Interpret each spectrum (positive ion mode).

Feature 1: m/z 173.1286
56.0500,7 [C3H6N+]
70.0655,21 [C4H8N+]
72.0811,27 [C4H10N+]
74.0603,6 [C3H8NO+ (loss of C5H9NO)]
84.0810,33 [C5H10N+ (loss of C3H7NO2)]
84.9599,8
86.0966,52 [C5H12N+ (loss of C3H5NO2)]
109.0651,7 [C7H9O+ (loss of CH8N2O)]
114.0914,100 [C6H12NO+ (loss of C2H5NO)]
115.0947,7
122.0193,26
128.1071,18 [C7H14NO+ (loss of CH3NO)]
128.9506,8
129.1022,9 [C6H13N2O+ (loss of C2H4O)]
130.9666,12
131.1180,56 [C6H15N2O+ (loss of C2H2O)]
132.0035,10
137.0598,6
143.0728,8
144.0811,10
146.9614,6
148.9771,26
149.9613,7
150.0144,46
155.0703,7
156.1385,16
170.0602,9
173.1286,20 [C8H17N2O2+ (precursor)]
Interpretation: Ion formula probably C8H17N2O2+. This scan alone may not settle the call. Elutes at 0.5 min.

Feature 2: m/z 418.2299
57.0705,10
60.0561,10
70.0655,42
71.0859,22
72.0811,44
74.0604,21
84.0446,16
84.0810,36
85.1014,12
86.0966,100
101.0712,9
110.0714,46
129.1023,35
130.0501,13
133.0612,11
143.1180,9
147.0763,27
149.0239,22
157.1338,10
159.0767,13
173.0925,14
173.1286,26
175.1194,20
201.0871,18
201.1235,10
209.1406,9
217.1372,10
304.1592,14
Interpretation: By mass alone: 147.0763 C5H11N2O3+, 130.0501 C5H8NO3+, 101.0712 C4H9N2O+, 86.0966 C5H12N+, 85.1014 C6H13+, 84.0810 C5H10N+, 84.0446 C4H6NO+, 74.0604 C3H8NO+, 72.0811 C4H10N+, 71.0859 C5H11+, 70.0655 C4H8N+, 57.0705 C4H9+. Possible markers: 86.0966 (leucine or isoleucine immonium), 84.0810 (lysine or pipecolate immonium), 84.0446 (glutamate or glutamine fragment). Ranked ion formulas (unconfirmed): C17H32N5O7+ (96% of fragment height). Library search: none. Elutes at 0.5 min.

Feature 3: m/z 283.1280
56.0500,11 [C3H6N+]
58.0657,4 [C3H8N+]
70.0655,11 [C4H8N+]
72.0812,8 [C4H10N+]
74.0604,100 [C3H8NO+]
84.0446,8 [C4H6NO+]
84.0810,15 [C5H10N+]
86.0966,8 [C5H12N+]
110.0714,4
120.0808,7 [C8H10N+]
123.0917,6 [C7H11N2+]
129.1022,8 [C6H13N2O+]
136.0618,28
136.0757,28 [C8H10NO+]
165.0548,26 [C9H9O3+]
182.0813,56 [C9H12NO3+]
237.1237,13 [C12H17N2O3+ (loss of CH2O2)]
239.1390,6 [C12H19N2O3+ (loss of CO2)]
265.1178,7 [C13H17N2O4+ (loss of H2O)]
283.1282,39 [C13H19N2O5+ (precursor)]
Interpretation: [M+H]+ of C13H18N2O5; probably Thr-Tyr, CC(O)C(N)C(=O)NC(Cc1ccc(O)cc1)C(=O)O or a near isomer. Elutes at 0.5 min.
Possible structures for C13H18N2O5 [M+H]+ (probability): Thr-Tyr, CC(O)C(N)C(=O)NC(Cc1ccc(O)cc1)C(=O)O (74%); not listed (26%)

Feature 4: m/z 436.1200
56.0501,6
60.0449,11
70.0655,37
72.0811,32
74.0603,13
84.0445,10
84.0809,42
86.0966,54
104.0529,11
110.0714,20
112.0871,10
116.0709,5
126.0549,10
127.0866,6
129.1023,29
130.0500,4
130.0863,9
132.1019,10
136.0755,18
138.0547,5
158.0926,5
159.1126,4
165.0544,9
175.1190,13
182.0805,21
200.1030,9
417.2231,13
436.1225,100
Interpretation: By mass alone: 130.0500 C5H8NO3+, 116.0709 C5H10NO2+, 86.0966 C5H12N+, 84.0809 C5H10N+, 84.0445 C4H6NO+, 74.0603 C3H8NO+, 72.0811 C4H10N+, 70.0655 C4H8N+, 60.0449 C2H6NO+, 56.0501 C3H6N+. Possible markers: 86.0966 (leucine or isoleucine immonium), 84.0809 (lysine or pipecolate immonium), 84.0445 (glutamate or glutamine fragment). Ranked ion formulas (unconfirmed): C15H22N3O12+ (87% of fragment height). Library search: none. Elutes at 0.4 min.

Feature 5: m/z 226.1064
55.0548,28 [C4H7+]
70.0655,18 [C4H8N+]
72.0810,9 [C4H10N+]
74.0604,5 [C3H8NO+]
83.0493,11 [C5H7O+]
84.0446,9 [C4H6NO+]
84.0810,33 [C5H10N+]
86.0965,8 [C5H12N+]
101.0598,58 [C5H9O2+]
108.0444,48 [C6H6NO+]
109.0761,11
110.0716,9
120.0809,47 [C8H10N+]
123.0917,28
126.0550,100 [C6H8NO2+]
127.0584,7
129.1023,14
130.0863,6 [C6H12NO2+ (loss of C5H4O2)]
135.0917,7
136.0759,7 [C8H10NO+ (loss of C3H6O3)]
149.0709,7
175.1192,9
179.1180,31
181.0974,7
181.1338,12
191.0818,14
209.0920,17
226.1073,94 [C11H16NO4+ (precursor)]
Interpretation: Ion C11H16NO4+, likely [M+H]+ of C11H15NO4; structure open. Elutes at 0.4 min.
Possible structures for C11H15NO4 [M+H]+ (probability): 5-(3-hydroxy-2-methyl-4-oxo-1-pyridinyl)pentanoic acid, Cc1c(O)c(=O)ccn1CCCCC(=O)O (24%); not listed (76%)

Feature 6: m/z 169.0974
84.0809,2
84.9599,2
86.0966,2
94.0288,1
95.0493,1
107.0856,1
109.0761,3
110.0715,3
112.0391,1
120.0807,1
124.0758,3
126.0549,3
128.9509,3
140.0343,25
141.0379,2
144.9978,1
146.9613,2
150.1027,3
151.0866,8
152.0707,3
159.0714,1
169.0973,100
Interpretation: Ion C8H13N2O2+, likely [M+H]+ of C8H12N2O2; structure open. Elutes at 0.5 min.

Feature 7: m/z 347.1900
60.0449,11 [C2H6NO+]
70.0655,17 [C4H8N+]
72.0811,100 [C4H10N+]
74.0603,15 [C3H8NO+]
84.0446,16 [C4H6NO+]
84.0809,53 [C5H10N+]
86.0966,73 [C5H12N+]
87.0555,8 [C3H7N2O+]
101.0711,14 [C4H9N2O+]
102.0552,13 [C4H8NO2+]
106.0499,8 [C3H8NO3+]
120.0655,14 [C4H10NO3+]
129.1023,91 [C6H13N2O+]
130.0500,29 [C5H8NO3+]
130.0866,9 [C6H12NO2+]
132.1021,14 [C6H14NO2+]
133.0606,12 [C4H9N2O3+]
136.0619,44
143.1179,8 [C7H15N2O+]
147.0765,47 [C5H11N2O3+]
147.1130,8 [C6H15N2O2+]
173.1287,51 [C8H17N2O2+]
187.1442,36 [C9H19N2O2+]
201.1234,32 [C9H17N2O3+]
215.1394,19 [C10H19N2O3+]
216.1346,12 [C9H18N3O3+]
229.1183,13 [C10H17N2O4+]
231.0970,9 [C9H15N2O5+]
Interpretation: Ion formula probably C14H27N4O6+. Elutes at 0.4 min.

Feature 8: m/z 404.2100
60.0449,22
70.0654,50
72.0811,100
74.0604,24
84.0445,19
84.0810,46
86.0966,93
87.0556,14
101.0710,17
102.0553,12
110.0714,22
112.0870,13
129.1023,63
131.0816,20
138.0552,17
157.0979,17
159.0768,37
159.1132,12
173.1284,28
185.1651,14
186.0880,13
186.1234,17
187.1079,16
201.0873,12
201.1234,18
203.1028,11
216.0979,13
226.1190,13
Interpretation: By mass alone: 102.0553 C4H8NO2+, 101.0710 C4H9N2O+, 87.0556 C3H7N2O+, 86.0966 C5H12N+, 84.0810 C5H10N+, 84.0445 C4H6NO+, 74.0604 C3H8NO+, 72.0811 C4H10N+, 70.0654 C4H8N+, 60.0449 C2H6NO+. Possible markers: 86.0966 (leucine or isoleucine immonium), 84.0810 (lysine or pipecolate immonium), 84.0445 (glutamate or glutamine fragment). No formula scored well. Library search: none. Elutes at 0.5 min.

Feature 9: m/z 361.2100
70.0655,23 [C4H8N+]
72.0811,18 [C4H10N+]
74.0604,13 [C3H8NO+]
84.0445,10 [C4H6NO+]
84.0810,18 [C5H10N+]
86.0966,100 [C5H12N+]
87.0554,6 [C3H7N2O+]
101.0709,8 [C4H9N2O+]
102.0551,8 [C4H8NO2+]
110.0714,15 [C5H8N3+]
116.0710,6 [C5H10NO2+]
120.0656,16 [C4H10NO3+]
129.1023,31 [C6H13N2O+]
131.1183,8 [C6H15N2O+]
143.1183,7 [C7H15N2O+]
147.0768,7 [C5H11N2O3+]
148.0603,5 [C5H10NO4+]
173.0923,10 [C7H13N2O3+]
173.1284,11 [C8H17N2O2+]
175.1196,8 [C6H15N4O2+]
187.1442,29 [C9H19N2O2+]
197.1284,8 [C10H17N2O2+]
213.0866,6 [C9H13N2O4+]
215.1393,22 [C10H19N2O3+]
230.1147,7 [C9H16N3O4+]
231.0984,7 [C9H15N2O5+]
242.1504,10 [C11H20N3O3+]
243.1334,7 [C11H19N2O4+]
Interpretation: Tentatively Leu-Gln-Thr, CC(C)CC(N)C(=O)NC(CCC(N)=O)C(=O)NC(C(=O)O)C(C)O or a related isomer (C15H28N4O6, [M+H]+). Elutes at 0.5 min.
Possible structures for C15H28N4O6 [M+H]+ (probability): Leu-Gln-Thr, CC(C)CC(N)C(=O)NC(CCC(N)=O)C(=O)NC(C(=O)O)C(C)O (33%); Leu-Thr-Gln, CC(C)CC(N)C(=O)NC(C(=O)NC(CCC(N)=O)C(=O)O)C(C)O (5%); Ile-Gln-Thr, CCC(C)C(N)C(=O)NC(CCC(N)=O)C(=O)NC(C(=O)O)C(C)O (5%); not listed (57%)

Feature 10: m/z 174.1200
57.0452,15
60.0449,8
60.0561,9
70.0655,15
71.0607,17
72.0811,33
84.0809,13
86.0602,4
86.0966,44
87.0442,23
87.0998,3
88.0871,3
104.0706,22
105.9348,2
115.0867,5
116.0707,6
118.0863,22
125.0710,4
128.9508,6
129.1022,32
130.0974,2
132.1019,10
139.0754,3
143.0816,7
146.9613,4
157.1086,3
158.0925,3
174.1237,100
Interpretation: No formula scored well. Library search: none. Elutes at 0.4 min.

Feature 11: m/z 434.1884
70.0655,8 [C4H8N+]
72.0811,20 [C4H10N+]
84.0810,4 [C5H10N+]
86.0965,3 [C5H12N+]
110.0966,3 [C7H12N+]
112.0395,3 [C5H6NO2+]
112.1121,4 [C7H14N+]
127.0867,15 [C6H11N2O+]
129.1387,3 [C7H17N2+]
151.0866,3 [C8H11N2O+]
159.0588,3 [C6H11N2OS+]
169.0974,36 [C8H13N2O2+]
170.1010,3
183.1131,4 [C9H15N2O2+]
201.0693,23
202.0721,2
235.0570,4
240.1705,4 [C12H22N3O2+]
257.1972,4 [C12H25N4O2+]
266.0988,3 [C9H20N3O2S2+]
272.1429,4 [C12H22N3O2S+]
304.1147,3 [C12H22N3O2S2+]
306.1301,6 [C12H24N3O2S2+]
323.1568,11 [C12H27N4O2S2+]
374.1677,3 [C15H28N5O2S2+ (loss of C2H4O2)]
392.1791,4 [C15H30N5O3S2+ (loss of C2H2O)]
416.1784,6 [C17H30N5O3S2+ (loss of H2O)]
434.1894,100 [C17H32N5O4S2+ (precursor)]
Interpretation: Ion C17H32N5O4S2+, likely [M+H]+ of C17H31N5O4S2; structure open. Elutes at 0.4 min.

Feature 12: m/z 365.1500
56.0499,29 [C3H6N+]
60.0449,61 [C2H6NO+]
70.0655,69 [C4H8N+]
72.0812,46 [C4H10N+]
74.0604,100 [C3H8NO+]
84.0446,69 [C4H6NO+]
84.0810,72 [C5H10N+]
86.0965,62 [C5H12N+]
87.0552,38 [C3H7N2O+]
104.0531,68 [C4H10NS+]
110.0716,57 [C5H8N3+]
120.0807,25 [C8H10N+]
126.0551,65 [C6H8NO2+]
129.0656,37 [C5H9N2O2+]
129.1025,60 [C6H13N2O+]
138.0551,32 [C7H8NO2+]
143.0814,49 [C6H11N2O2+]
147.1130,35 [C6H15N2O2+]
150.0583,90 [C5H12NO2S+]
154.0501,34 [C7H8NO3+]
159.0767,26 [C6H11N2O3+]
171.0766,80 [C7H11N2O3+]
179.0340,43 [C9H7O4+]
188.1029,65 [C7H14N3O3+]
189.0871,90 [C7H13N2O4+]
216.0983,71 [C8H14N3O4+]
217.0822,67 [C8H13N2O5+]
347.1379,34 [C13H23N4O5S+ (loss of H2O)]
Interpretation: Ion C13H25N4O6S+, likely [M+H]+ of C13H24N4O6S; structure open. This scan alone may not settle the call. Elutes at 0.4 min.
Possible structures for C13H24N4O6S [M+H]+ (probability): Asn-Thr-Met, CSCCC(NC(=O)C(NC(=O)C(N)CC(N)=O)C(C)O)C(=O)O (39%); not listed (61%)

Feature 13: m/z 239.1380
56.0500,9 [C3H6N+]
60.0449,13 [C2H6NO+]
70.0655,13 [C4H8N+]
72.0811,19 [C4H10N+]
74.0603,9 [C3H8NO+]
84.0446,9 [C4H6NO+]
84.0810,35 [C5H10N+]
86.0966,30 [C5H12N+]
89.0599,6
110.0714,10
120.0808,13 [C8H10N+]
123.0917,49 [C7H11N2+]
129.1023,34 [C6H13N2O+]
130.0862,7 [C6H12NO2+]
135.0917,29 [C8H11N2+]
136.0758,32 [C8H10NO+]
147.1130,7 [C6H15N2O2+ (loss of C6H4O)]
156.0773,6
165.0548,13 [C9H9O3+ (loss of C3H10N2)]
179.0803,14
179.1541,14
182.0814,18 [C9H12NO3+ (loss of C3H7N)]
193.0972,11 [C10H13N2O2+ (loss of C2H6O)]
193.1337,5 [C11H17N2O+ (loss of CH2O2)]
194.1298,10
204.0292,7
222.0401,29
239.1387,100 [C12H19N2O3+ (precursor)]
Interpretation: Ion C12H19N2O3+, likely [M+H]+ of C12H18N2O3; structure open. Elutes at 0.5 min.
Possible structures for C12H18N2O3 [M+H]+ (probability): NCCCNC(Cc1ccc(O)cc1)C(=O)O (35%); not listed (65%)

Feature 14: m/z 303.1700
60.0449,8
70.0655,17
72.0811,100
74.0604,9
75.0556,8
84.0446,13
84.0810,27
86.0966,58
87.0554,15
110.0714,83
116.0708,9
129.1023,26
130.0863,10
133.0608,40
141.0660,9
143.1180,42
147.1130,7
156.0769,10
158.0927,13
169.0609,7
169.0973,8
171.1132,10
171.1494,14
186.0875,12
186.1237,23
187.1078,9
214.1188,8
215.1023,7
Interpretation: By mass alone: 116.0708 C5H10NO2+, 87.0554 C3H7N2O+, 86.0966 C5H12N+, 84.0810 C5H10N+, 84.0446 C4H6NO+, 75.0556 C2H7N2O+, 74.0604 C3H8NO+, 72.0811 C4H10N+, 70.0655 C4H8N+, 60.0449 C2H6NO+. Possible markers: 86.0966 (leucine or isoleucine immonium), 84.0810 (lysine or pipecolate immonium), 70.0655 (proline immonium). No formula scored well. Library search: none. Elutes at 0.4 min.

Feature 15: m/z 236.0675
70.0655,11
72.0811,17
84.0810,12
86.0966,22
110.0713,5
114.1026,5
120.0809,5 [C8H10N+]
129.1023,10
130.0864,7
147.1130,6
160.0506,4 [C8H6N3O+ (loss of C2H4O3)]
178.0613,15 [C8H8N3O2+ (loss of C2H2O2)]
190.0612,22 [C9H8N3O2+ (loss of CH2O2)]
218.0563,100 [C10H8N3O3+ (loss of H2O)]
219.0593,14
236.0667,22 [C10H10N3O4+ (precursor)]
Interpretation: Ion C10H10N3O4+, likely [M+H]+ of C10H9N3O4; structure open. Elutes at 0.5 min.

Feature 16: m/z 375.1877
60.0449,11 [C2H6NO+]
70.0655,36 [C4H8N+]
72.0811,65 [C4H10N+]
84.0446,25 [C4H6NO+]
84.0810,52 [C5H10N+]
86.0966,100 [C5H12N+]
101.0711,12 [C4H9N2O+]
102.0552,13 [C4H8NO2+]
110.0714,13 [C5H8N3+]
118.0863,14 [C5H12NO2+]
129.0658,10 [C5H9N2O2+]
129.1023,54 [C6H13N2O+]
130.0498,12 [C5H8NO3+]
130.0863,11 [C6H12NO2+]
143.1180,14 [C7H15N2O+]
147.0765,27 [C5H11N2O3+]
147.1128,17 [C6H15N2O2+]
157.1346,10 [C8H17N2O+]
173.0925,11 [C7H13N2O3+]
183.1129,15 [C9H15N2O2+]
186.0877,11 [C7H12N3O3+]
187.0716,11 [C7H11N2O4+]
200.1397,23 [C9H18N3O2+]
201.0867,13 [C8H13N2O4+]
201.1247,12 [C9H17N2O3+]
228.1341,11 [C10H18N3O3+]
229.1180,10 [C10H17N2O4+]
262.1508,17
Interpretation: Ion C15H27N4O7+, likely [M+H]+ of C15H26N4O7; structure open. Elutes at 0.5 min.

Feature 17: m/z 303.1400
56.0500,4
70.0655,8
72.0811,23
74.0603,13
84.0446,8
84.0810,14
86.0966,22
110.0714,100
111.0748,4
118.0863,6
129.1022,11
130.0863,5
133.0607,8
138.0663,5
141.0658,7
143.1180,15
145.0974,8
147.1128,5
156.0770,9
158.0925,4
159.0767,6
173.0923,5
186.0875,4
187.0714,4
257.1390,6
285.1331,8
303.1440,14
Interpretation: By mass alone: 86.0966 C5H12N+, 84.0810 C5H10N+, 84.0446 C4H6NO+, 74.0603 C3H8NO+, 72.0811 C4H10N+, 70.0655 C4H8N+. Possible markers: 86.0966 (leucine or isoleucine immonium). No formula scored well. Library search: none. Elutes at 0.4 min.

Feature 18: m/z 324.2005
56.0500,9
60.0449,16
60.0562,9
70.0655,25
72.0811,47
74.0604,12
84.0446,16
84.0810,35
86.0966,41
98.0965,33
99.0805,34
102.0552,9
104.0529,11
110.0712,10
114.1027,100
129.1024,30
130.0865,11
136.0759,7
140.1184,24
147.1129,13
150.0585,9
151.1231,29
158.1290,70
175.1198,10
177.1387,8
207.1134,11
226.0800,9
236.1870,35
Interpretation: By mass alone: 151.1231 C9H15N2+, 102.0552 C4H8NO2+, 98.0965 C6H12N+, 86.0966 C5H12N+, 84.0810 C5H10N+, 84.0446 C4H6NO+, 74.0604 C3H8NO+, 72.0811 C4H10N+, 70.0655 C4H8N+, 60.0449 C2H6NO+, 56.0500 C3H6N+. Possible markers: 86.0966 (leucine or isoleucine immonium), 84.0810 (lysine or pipecolate immonium), 84.0446 (glutamate or glutamine fragment). No formula scored well. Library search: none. Elutes at 0.4 min.

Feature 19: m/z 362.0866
57.0704,23 [C4H9+]
70.0656,21 [C4H8N+]
72.0811,62 [C4H10N+]
74.0603,22 [C3H8NO+]
84.0444,16 [C4H6NO+]
84.0810,90 [C5H10N+]
86.0966,57 [C5H12N+]
87.0555,9 [C3H7N2O+]
102.0550,10 [C4H8NO2+]
110.0714,14 [C5H8N3+]
129.1023,100 [C6H13N2O+]
130.0500,16 [C5H8NO3+]
130.0863,11 [C6H12NO2+]
132.1021,24 [C6H14NO2+]
133.0610,13 [C4H9N2O3+]
136.0618,85 [C5H6N5+]
143.1181,13 [C7H15N2O+]
147.0764,21 [C5H11N2O3+]
147.1128,10
149.0232,18
152.0569,47 [C5H6N5O+]
173.0924,13 [C7H13N2O3+]
173.1284,18 [C8H17N2O2+]
187.1076,10 [C8H15N2O3+]
187.1440,17
201.1235,18 [C9H17N2O3+]
203.1211,11
225.1232,19 [C9H15N5O2+•]
Interpretation: Ion C11H17N5O7P+, likely [M+H]+ of C11H16N5O7P; structure open. This scan alone may not settle the call. Elutes at 0.4 min.
Possible structures for C11H16N5O7P [M+H]+ (probability): COP(=O)(O)OCC1OC(n2cnc3c(N)ncnc32)C(O)C1O (19%); 2'-O-methyladenosine 5'-monophosphate, COC1C(O)C(COP(=O)(O)O)OC1n1cnc2c(N)ncnc21 (4%); not listed (77%)

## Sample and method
Organism: Rattus norvegicus
Mass spectrometer: Q Exactive
Sample: material: feces
Study: ONR RatStudy
MassIVE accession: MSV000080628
